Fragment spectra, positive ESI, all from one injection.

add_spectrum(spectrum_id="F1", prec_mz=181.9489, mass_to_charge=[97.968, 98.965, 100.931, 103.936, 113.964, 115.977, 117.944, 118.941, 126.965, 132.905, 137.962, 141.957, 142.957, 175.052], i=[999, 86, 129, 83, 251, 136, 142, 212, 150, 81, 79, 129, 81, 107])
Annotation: Reads as inorganic or metal-containing ion. Observed at 16.5 min.

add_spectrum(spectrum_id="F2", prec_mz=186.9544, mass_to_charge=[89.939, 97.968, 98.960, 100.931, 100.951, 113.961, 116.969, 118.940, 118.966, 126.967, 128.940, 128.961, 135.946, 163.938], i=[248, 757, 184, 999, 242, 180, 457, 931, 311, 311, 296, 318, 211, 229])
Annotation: Reads as inorganic or metal-containing ion. Observed at 16.8 min.

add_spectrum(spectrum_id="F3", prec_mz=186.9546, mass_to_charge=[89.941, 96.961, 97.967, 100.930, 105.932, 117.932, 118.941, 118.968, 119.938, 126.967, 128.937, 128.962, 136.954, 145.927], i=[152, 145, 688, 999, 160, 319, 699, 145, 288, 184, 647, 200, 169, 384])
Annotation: Reads as inorganic or metal-containing ion. Observed at 16.8 min.

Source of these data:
Organism: Homo sapiens
MS platform: maXis
Study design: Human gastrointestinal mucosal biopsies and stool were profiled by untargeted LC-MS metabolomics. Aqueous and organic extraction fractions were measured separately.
Method: aqueous extract, maXis
Material: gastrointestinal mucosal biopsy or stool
Data set: Human dataset
Accession: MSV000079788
